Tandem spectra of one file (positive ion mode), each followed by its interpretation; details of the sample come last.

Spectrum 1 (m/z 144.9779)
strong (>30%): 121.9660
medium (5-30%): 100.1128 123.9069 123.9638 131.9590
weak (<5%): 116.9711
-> Reads as inorganic or metal-containing ion. Confidence 0.80. tR 591 s.

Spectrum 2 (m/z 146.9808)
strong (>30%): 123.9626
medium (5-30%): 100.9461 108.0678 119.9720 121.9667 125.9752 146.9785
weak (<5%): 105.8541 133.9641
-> Reads as inorganic or metal-containing ion. Confidence 0.80. tR 608 s.

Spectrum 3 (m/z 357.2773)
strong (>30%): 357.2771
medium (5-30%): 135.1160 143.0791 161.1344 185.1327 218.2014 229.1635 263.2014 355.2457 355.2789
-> The ion is C24H37O2+. A better scan would help confirm this. tR 584 s.

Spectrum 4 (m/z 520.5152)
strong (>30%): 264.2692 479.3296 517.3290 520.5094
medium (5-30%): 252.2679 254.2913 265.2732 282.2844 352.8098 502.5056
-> Neutral losses: H2O to 502.5056. Formula: undetermined. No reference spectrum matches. tR 595 s.

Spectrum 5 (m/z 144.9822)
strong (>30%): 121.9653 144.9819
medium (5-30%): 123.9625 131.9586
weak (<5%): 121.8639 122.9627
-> Reads as inorganic or metal-containing ion. Confidence 0.80. tR 607 s.

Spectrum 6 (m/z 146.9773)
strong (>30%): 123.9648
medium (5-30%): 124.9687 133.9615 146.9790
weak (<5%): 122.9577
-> Reads as inorganic or metal-containing ion. Confidence 0.80. tR 602 s.

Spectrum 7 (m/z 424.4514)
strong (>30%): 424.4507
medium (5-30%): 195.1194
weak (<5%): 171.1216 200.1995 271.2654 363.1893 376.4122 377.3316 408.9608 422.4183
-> Best ion formula, uncertain: C28H58NO+. A better scan would help confirm this. tR 597 s.

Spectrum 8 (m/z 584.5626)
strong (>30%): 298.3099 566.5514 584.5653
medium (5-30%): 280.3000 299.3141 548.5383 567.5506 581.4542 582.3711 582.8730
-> Neutral losses: H2O to 566.5514. Tentative formulas, best first: C36H74NO4+ (score 0.86, explains 36%). If right, neutral C36H73NO4, [M+H]+. Under C36H74NO4+: peaks explained: 566.5514 C36H72NO3+, 548.5383 C36H70NO2+, 298.3099 C19H40NO+, 280.3000 C19H38N+. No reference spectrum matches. tR 592 s.

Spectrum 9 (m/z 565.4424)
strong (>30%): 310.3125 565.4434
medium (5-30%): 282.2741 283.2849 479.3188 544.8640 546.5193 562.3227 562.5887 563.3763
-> Best ion formula, uncertain: C32H62NaO6+. Another ion of the same compound would help confirm this. Some main peaks are unassigned, so the spectrum may be mixed. tR 584 s.

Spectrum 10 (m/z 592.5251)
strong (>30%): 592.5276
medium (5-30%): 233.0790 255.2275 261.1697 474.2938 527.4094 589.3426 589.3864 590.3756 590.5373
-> Best ion formula, uncertain: C35H71NNaO4+. Another ion of the same compound would help confirm this. tR 580 s.

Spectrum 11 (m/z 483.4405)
strong (>30%): 183.1738 [C12H23O+] 201.1859 219.1974 265.2504 [C18H33O+] 266.2536 283.2612 [C18H35O2+]
medium (5-30%): 97.1013 [C7H13+] 109.1006 [C8H13+] 149.1317 [C11H17+] 481.2711
-> Tentatively 12-dodecanoyloxyoctadecanoic acid, CCCCCCCCCCCC(=O)OC(CCCCCC)CCCCCCCCCCC(=O)O or a related isomer (C30H58O4, [M+H]+). Likely class: Fatty Acyls. Confidence 0.51. tR 580 s.
Chance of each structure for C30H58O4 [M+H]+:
- FAHFA 30:0, CCCCCCCCCCCC(=O)OC(CCCCCCCCC)CCCCCCCC(=O)O, p=10%
- 12-dodecanoyloxyoctadecanoic acid, CCCCCCCCCCCC(=O)OC(CCCCCC)CCCCCCCCCCC(=O)O, p=10%
- 10-dodecanoyloxyoctadecanoic acid, CCCCCCCCCCCC(=O)OC(CCCCCCCC)CCCCCCCCC(=O)O, p=4%
- not listed, p=76%

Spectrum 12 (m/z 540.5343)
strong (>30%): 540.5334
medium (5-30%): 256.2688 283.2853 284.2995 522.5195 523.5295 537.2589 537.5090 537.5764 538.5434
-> Best ion formula, uncertain: C34H70NO3+. tR 609 s.

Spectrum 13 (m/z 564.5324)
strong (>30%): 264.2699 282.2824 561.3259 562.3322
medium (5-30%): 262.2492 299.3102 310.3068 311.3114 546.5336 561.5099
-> The ion is C36H70NO3+. A better scan would help confirm this. Some main peaks are unassigned, so the spectrum may be mixed. tR 597 s.

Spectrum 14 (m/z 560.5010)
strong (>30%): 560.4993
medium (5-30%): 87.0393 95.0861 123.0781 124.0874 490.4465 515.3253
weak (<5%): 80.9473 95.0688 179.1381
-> Best ion formula, uncertain: C36H66NO3+. A better scan would help confirm this. tR 594 s.

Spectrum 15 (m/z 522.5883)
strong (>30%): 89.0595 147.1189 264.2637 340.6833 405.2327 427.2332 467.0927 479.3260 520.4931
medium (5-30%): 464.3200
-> By mass alone: 89.0595 C4H9O2+. Formula: undetermined. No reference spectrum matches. tR 606 s.

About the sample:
Species: Homo sapiens
Mass spectrometer: maXis
Study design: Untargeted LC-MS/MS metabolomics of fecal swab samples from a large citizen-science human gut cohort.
Material: feces
Clinical group: unhealthy (not otherwise specified)
Extract: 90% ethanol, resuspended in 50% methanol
Study: AmericanGut3K dataset
Tags: Fecal
